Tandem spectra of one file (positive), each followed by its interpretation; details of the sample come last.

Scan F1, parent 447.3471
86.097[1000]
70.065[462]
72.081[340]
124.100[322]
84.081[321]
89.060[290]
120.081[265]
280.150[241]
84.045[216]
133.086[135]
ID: By mass alone: 86.097 C5H12N+, 72.081 C4H10N+, 70.065 C4H8N+. Possible markers: 86.097 (leucine or isoleucine immonium), 70.065 (proline immonium). RT = 3.5 min

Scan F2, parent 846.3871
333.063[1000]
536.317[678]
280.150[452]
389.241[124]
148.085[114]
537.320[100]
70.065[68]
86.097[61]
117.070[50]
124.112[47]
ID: By mass alone: 86.097 C5H12N+, 70.065 C4H8N+. RT = 3.6 min

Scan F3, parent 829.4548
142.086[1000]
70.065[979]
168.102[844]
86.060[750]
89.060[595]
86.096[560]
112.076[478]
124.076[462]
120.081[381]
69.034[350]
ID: By mass alone: 142.086 C7H12NO2+, 86.060 C4H8NO+, 70.065 C4H8N+. Possible markers: 70.065 (proline immonium). RT = 3.7 min

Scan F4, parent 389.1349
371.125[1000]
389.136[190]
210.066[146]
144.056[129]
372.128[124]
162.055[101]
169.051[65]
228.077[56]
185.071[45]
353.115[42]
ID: Precursor loses H2O to 371.125. Fragment formulas: 371.125 C20H15N6O2+, 210.066 C12H8N3O+, 144.056 C8H6N3+. Ion C20H17N6O3+, likely [M+H]+ of C20H16N6O3; structure open. RT = 3.7 min

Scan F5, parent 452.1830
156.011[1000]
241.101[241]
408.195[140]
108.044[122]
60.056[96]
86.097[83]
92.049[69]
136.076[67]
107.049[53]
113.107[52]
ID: Ion C21H30N3O6S+, likely [M+H]+ of C21H29N3O6S; structure open. RT = 3.8 min.
Candidates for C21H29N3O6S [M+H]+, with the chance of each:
CC(C)CN(CC(O)C(Cc1ccc(O)cc1)NC(=O)O)S(=O)(=O)c1ccc(N)cc1 (in silico), p=14%
other, p=86%

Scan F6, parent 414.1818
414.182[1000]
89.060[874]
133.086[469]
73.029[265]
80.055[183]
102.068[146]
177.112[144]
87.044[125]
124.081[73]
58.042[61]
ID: Tentatively CC(C)CN(CC(O)C(N)Cc1ccccc1)S(=O)(=O)c1ccc(N)cc1 (C20H29N3O3S, [M+Na]+). Another ion of the same compound would help confirm this. RT = 3.8 min

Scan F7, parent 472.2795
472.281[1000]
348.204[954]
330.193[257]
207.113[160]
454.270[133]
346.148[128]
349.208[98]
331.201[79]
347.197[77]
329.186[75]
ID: Precursor loses H2O to 454.270. Ranked ion formulas (unconfirmed): C26H38N3O5+ (77% of fragment height). The first would be C26H37N3O5 as [M+H]+. RT = 3.8 min

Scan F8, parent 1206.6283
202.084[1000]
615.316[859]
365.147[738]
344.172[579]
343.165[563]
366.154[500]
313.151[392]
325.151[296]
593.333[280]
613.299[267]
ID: Tentative composition C58H96NO25+. RT = 3.9 min

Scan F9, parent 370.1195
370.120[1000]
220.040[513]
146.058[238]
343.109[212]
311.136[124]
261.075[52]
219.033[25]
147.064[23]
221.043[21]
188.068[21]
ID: Precursor loses HCN to 343.109. Ranked ion formulas (unconfirmed): C17H21N3NaO3S+ (89% of fragment height). RT = 4.0 min

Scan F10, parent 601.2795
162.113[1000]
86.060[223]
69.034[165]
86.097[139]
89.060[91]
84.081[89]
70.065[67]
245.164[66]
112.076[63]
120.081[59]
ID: By mass alone: 162.113 C7H16NO3+, 86.060 C4H8NO+, 69.034 C4H5O+. Ranked ion formulas (unconfirmed): C28H45N2O10S+ (93% of fragment height). RT = 4.0 min

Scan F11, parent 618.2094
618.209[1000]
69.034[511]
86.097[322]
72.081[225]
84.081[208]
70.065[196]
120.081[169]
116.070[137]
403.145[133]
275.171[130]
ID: By mass alone: 86.097 C5H12N+, 72.081 C4H10N+, 69.034 C4H5O+. Possible markers: 86.097 (leucine or isoleucine immonium). Ranked ion formulas (unconfirmed): C32H32N3O10+ (95% of fragment height). RT = 4.0 min

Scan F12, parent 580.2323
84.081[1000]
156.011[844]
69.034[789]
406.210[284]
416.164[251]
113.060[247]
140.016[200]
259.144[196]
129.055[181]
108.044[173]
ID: Tentative composition C27H38N3O9S+. RT = 4.1 min.
Candidates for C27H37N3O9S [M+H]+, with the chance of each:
CC(C)(O)CN(CC(O)C(Cc1ccccc1)NC(=O)OC1COC2OCC(O)C12)S(=O)(=O)c1ccc(N)cc1 (in silico), p=15%
other, p=85%

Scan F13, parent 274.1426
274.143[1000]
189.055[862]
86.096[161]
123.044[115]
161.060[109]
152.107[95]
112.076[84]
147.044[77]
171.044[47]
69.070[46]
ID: Assigned ions: 189.055 C11H9O3+, 86.096 C5H12N+. Tentatively O=C(C=CC=Cc1ccc(O)c(O)c1)N1CCCCC1 (C16H19NO3, [M+H]+). RT = 4.1 min.
Candidates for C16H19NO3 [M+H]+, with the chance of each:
O=C(C=CC=Cc1ccc(O)c(O)c1)N1CCCCC1, p=66%
other, p=34%

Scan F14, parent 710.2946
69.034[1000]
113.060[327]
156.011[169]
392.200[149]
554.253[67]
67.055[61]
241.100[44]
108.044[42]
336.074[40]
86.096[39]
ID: Fragments: 554.253 C34H36NO6+, 392.200 C28H26NO+, 113.060 C6H9O2+, 69.034 C4H5O+. Tentative composition C41H44NO10+. RT = 4.1 min

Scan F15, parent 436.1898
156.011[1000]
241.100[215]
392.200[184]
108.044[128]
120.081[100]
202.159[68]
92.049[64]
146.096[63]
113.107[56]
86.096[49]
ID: Precursor loses CO2 to 392.200. Main product ions: 392.200 C20H30N3O3S+, 156.011 C6H6NO2S+, 120.081 C8H10N+, 108.044 C6H6NO+. Tentatively CC(C)CN(CC(O)C(Cc1ccccc1)NC(=O)O)S(=O)(=O)c1ccc(N)cc1 or a related isomer (C21H29N3O5S, [M+H]+). RT = 4.1 min.
Candidates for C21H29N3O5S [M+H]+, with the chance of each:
CC(C)CN(CC(O)C(Cc1ccccc1)NC(=O)O)S(=O)(=O)c1ccc(N)cc1, p=43%
other, p=57%

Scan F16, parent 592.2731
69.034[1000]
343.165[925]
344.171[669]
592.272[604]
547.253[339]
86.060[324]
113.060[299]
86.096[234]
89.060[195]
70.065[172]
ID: Precursor loses CH3NO to 547.253. By mass alone: 113.060 C6H9O2+, 86.060 C4H8NO+, 69.034 C4H5O+. RT = 4.2 min

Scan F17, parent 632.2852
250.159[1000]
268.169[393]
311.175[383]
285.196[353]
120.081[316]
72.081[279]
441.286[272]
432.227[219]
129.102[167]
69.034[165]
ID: By mass alone: 129.102 C6H13N2O+, 120.081 C8H10N+, 72.081 C4H10N+. Possible markers: 120.081 (phenylalanine immonium). RT = 4.2 min

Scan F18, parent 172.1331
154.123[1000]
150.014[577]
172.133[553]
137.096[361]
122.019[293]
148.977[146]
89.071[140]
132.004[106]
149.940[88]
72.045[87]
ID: Precursor loses H2O to 154.123, H2O + NH3 to 137.096. Likely gabapentin, NCC1(CC(=O)O)CCCCC1 or a close isomer (C9H17NO2, [M+H]+). RT = 4.2 min.
Candidates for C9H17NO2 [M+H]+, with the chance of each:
gabapentin, NCC1(CC(=O)O)CCCCC1, p=46%
other, p=54%

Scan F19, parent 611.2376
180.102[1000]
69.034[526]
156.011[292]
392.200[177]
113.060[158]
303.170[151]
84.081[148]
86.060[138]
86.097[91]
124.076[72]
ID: By mass alone: 113.060 C6H9O2+, 84.081 C5H10N+, 69.034 C4H5O+. RT = 4.2 min

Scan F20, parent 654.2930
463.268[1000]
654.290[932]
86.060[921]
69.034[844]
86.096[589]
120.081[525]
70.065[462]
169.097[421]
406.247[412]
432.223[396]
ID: By mass alone: 86.096 C5H12N+, 86.060 C4H8NO+, 69.034 C4H5O+. Possible markers: 86.096 (leucine or isoleucine immonium). RT = 4.3 min

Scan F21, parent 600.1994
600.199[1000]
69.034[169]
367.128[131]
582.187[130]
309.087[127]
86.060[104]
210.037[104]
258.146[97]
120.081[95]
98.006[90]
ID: By mass alone: 120.081 C8H10N+, 86.060 C4H8NO+, 69.034 C4H5O+. Possible markers: 120.081 (phenylalanine immonium). RT = 4.3 min

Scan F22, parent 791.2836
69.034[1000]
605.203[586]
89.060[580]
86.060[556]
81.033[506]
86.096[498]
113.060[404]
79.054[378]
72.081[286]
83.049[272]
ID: By mass alone: 89.060 C4H9O2+, 86.060 C4H8NO+, 69.034 C4H5O+. Possible markers: 89.060 (polyethylene glycol unit). RT = 4.3 min

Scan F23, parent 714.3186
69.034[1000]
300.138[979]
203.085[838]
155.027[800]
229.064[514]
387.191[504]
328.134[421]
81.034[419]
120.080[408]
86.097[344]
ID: By mass alone: 120.080 C8H10N+, 81.034 C5H5O+, 69.034 C4H5O+. Possible markers: 120.080 (phenylalanine immonium). RT = 4.3 min

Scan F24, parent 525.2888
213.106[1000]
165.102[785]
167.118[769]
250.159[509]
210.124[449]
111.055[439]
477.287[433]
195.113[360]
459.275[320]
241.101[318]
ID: Precursor loses CH4S to 477.287. By mass alone: 167.118 C9H15N2O+, 165.102 C9H13N2O+, 111.055 C5H7N2O+. Ranked ion formulas (unconfirmed): C29H41N4O3S+ (100% of fragment height). RT = 4.4 min

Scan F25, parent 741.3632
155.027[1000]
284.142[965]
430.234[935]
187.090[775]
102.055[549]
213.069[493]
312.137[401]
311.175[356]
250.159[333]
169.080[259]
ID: By mass alone: 102.055 C4H8NO2+. RT = 4.4 min

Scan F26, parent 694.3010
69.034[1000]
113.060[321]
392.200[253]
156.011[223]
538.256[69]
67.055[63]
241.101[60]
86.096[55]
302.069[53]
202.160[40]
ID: By mass alone: 113.060 C6H9O2+, 69.034 C4H5O+, 67.055 C5H7+. RT = 4.4 min

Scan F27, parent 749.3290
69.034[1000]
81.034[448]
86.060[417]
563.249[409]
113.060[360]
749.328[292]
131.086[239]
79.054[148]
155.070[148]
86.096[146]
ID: By mass alone: 86.060 C4H8NO+, 81.034 C5H5O+, 69.034 C4H5O+. RT = 4.4 min

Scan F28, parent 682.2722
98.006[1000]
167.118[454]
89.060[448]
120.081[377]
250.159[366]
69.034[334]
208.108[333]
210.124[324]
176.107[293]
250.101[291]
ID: By mass alone: 167.118 C9H15N2O+, 120.081 C8H10N+, 89.060 C4H9O2+. Possible markers: 120.081 (phenylalanine immonium), 89.060 (polyethylene glycol unit). RT = 4.5 min

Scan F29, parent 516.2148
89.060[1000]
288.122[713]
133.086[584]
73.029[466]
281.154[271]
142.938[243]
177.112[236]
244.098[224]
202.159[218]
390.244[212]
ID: By mass alone: 133.086 C6H13O3+, 89.060 C4H9O2+, 73.029 C3H5O2+. Possible markers: 133.086 (polyethylene glycol unit), 89.060 (polyethylene glycol unit). RT = 4.5 min

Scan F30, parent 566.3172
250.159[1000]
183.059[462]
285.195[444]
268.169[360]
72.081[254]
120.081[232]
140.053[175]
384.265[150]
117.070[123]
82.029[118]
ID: By mass alone: 120.081 C8H10N+, 117.070 C9H9+, 72.081 C4H10N+. Possible markers: 120.081 (phenylalanine immonium). RT = 4.5 min

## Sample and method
Organism: Homo sapiens
MS platform: Q Exactive
Study design: Human stool samples were stored either dry or in buffer to optimise fecal metabolomics sample handling. Paired samples from the same specimens were compared between the two storage conditions, alongside blanks, washes and standard mixes.
Run details: material: stool; method: C18 RP UHPLC positive, Q Exactive; treatment: stored in buffer
Data set: Neurogerm Core buffer-stored samples.
Keywords: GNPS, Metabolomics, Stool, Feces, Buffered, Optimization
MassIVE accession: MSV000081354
